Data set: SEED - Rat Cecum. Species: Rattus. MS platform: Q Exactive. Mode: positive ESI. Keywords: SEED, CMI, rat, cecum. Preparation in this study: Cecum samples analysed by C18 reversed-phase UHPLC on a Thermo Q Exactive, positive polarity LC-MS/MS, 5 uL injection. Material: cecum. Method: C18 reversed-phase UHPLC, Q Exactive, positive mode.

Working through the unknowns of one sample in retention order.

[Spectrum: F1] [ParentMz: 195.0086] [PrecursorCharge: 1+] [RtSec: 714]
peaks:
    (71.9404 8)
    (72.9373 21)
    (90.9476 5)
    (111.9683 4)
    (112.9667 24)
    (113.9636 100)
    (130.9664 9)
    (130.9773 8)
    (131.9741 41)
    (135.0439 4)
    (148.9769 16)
Reads as inorganic or metal-containing ion. Confidence 0.80.

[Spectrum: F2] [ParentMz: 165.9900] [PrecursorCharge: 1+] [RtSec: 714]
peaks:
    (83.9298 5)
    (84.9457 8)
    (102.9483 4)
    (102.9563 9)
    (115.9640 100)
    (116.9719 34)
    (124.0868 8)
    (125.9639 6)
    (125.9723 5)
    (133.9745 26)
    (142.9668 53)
Reads as inorganic or metal-containing ion. Confidence 0.80.

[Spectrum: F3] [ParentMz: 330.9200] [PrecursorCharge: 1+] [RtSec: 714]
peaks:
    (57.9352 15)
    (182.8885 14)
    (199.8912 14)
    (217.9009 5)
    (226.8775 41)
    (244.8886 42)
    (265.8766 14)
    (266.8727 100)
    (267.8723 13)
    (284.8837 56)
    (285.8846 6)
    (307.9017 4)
Reads as inorganic or metal-containing ion. Confidence 0.80.

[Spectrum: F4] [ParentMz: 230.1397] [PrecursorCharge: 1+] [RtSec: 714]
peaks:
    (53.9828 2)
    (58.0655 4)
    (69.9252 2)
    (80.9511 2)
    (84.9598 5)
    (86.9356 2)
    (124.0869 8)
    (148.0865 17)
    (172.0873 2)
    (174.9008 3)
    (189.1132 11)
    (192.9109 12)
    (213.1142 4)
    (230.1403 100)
Best ion formula, uncertain: C12H16N5+. Confidence 0.66.
Annotated peaks: 58.0655 C3H8N+; 124.0869 C6H10N3+; 148.0865 C8H10N3+; 172.0873 C10H10N3+; 189.1132 C10H13N4+; 213.1142 C12H13N4+; 230.1403 precursor

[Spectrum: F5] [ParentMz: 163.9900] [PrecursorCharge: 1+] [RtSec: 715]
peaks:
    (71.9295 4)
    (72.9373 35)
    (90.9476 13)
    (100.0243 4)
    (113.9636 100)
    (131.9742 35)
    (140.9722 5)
Reads as inorganic or metal-containing ion. Confidence 0.80.

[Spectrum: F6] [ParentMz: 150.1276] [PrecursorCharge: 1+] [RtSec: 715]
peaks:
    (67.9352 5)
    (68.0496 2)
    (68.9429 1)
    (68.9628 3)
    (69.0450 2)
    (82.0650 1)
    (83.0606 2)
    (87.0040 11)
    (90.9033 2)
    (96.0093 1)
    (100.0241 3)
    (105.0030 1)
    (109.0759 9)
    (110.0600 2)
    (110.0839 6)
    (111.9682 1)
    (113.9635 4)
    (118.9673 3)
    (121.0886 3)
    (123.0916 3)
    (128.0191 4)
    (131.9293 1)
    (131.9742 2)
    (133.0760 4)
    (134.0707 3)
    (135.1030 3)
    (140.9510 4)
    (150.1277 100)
Best ion formula, uncertain: C10H16N+.

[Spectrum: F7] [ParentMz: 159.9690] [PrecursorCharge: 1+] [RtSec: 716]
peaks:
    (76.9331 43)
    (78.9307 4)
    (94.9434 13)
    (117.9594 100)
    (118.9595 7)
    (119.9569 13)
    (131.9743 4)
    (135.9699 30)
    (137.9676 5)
Reads as inorganic or metal-containing ion. Confidence 0.80.

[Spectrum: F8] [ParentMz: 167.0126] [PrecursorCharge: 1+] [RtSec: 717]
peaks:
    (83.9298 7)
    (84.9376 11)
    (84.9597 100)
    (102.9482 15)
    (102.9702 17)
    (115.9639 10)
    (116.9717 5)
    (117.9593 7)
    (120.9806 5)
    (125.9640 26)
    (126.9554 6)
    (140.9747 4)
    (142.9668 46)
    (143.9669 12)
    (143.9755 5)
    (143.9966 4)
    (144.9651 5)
Reads as inorganic or metal-containing ion. Confidence 0.80.

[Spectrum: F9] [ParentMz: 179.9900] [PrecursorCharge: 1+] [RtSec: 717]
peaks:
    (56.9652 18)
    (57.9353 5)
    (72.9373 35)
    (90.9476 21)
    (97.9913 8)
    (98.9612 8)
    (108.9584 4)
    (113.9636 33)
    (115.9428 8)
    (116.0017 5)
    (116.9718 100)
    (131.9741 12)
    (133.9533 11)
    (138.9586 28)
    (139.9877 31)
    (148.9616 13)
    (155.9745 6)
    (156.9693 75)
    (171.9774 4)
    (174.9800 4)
Reads as inorganic or metal-containing ion. Confidence 0.80.

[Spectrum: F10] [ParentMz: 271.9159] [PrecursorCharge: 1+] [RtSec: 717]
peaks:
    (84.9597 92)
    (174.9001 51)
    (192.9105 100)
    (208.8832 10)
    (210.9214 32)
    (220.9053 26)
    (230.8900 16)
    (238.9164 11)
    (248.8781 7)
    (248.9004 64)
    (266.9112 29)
Reads as inorganic or metal-containing ion. Confidence 0.80.

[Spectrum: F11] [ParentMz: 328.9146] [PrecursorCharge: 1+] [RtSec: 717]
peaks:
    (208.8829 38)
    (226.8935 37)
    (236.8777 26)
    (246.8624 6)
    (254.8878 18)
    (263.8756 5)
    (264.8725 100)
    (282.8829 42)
Reads as inorganic or metal-containing ion. Confidence 0.80.

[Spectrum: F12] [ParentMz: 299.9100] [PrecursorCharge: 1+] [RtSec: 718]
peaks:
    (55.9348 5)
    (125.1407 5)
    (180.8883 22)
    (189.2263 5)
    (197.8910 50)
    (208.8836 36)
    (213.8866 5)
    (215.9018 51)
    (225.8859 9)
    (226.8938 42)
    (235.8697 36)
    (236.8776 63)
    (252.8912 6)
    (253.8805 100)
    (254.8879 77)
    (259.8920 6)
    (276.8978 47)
Reads as inorganic or metal-containing ion. Confidence 0.80.

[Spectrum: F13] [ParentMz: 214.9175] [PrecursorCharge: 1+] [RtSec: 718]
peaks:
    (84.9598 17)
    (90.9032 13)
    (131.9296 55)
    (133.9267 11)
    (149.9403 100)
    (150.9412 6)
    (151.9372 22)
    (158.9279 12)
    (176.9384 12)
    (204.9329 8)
Reads as inorganic or metal-containing ion. Confidence 0.80.

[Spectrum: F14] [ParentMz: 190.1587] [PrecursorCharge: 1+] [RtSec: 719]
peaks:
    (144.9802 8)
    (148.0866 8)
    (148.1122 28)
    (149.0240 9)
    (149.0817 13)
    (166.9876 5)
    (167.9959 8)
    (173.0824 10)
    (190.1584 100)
Ion formula C13H20N+; adduct and structure open. This scan alone may not settle the call.

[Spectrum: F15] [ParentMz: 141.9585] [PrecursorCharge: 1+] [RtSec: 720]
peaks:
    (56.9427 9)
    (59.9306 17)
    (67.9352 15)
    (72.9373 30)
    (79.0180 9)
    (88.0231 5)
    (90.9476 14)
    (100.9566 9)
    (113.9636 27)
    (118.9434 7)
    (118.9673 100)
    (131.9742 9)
Reads as inorganic or metal-containing ion. Confidence 0.80.

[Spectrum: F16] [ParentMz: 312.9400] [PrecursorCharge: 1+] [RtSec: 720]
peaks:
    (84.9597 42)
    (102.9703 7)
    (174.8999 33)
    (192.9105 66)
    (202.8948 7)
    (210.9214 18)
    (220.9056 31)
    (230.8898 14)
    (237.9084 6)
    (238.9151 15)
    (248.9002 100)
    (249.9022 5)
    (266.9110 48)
Reads as inorganic or metal-containing ion. Confidence 0.80.

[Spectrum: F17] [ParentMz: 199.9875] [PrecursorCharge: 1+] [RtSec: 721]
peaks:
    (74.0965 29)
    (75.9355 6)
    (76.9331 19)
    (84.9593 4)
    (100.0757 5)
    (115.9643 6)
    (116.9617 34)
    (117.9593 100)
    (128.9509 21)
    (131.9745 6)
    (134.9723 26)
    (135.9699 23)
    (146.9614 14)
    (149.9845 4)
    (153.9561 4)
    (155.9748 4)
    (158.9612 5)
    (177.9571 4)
Reads as inorganic or metal-containing ion. Confidence 0.80.

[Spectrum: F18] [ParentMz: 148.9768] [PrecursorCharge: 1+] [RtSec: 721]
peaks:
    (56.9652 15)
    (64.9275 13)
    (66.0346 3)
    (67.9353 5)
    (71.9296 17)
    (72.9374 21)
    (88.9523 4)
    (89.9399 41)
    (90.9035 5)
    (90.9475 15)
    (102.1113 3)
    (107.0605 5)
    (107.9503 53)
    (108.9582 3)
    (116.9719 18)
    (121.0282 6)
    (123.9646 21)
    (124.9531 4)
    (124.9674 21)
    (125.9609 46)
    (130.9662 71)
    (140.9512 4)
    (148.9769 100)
Reads as inorganic or metal-containing ion. Confidence 0.80.

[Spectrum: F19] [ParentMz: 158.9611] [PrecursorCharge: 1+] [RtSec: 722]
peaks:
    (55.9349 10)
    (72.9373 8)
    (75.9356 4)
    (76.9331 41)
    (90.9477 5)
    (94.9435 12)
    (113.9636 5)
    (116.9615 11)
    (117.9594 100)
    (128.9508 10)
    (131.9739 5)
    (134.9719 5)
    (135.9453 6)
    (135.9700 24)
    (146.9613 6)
Reads as inorganic or metal-containing ion. Confidence 0.80.
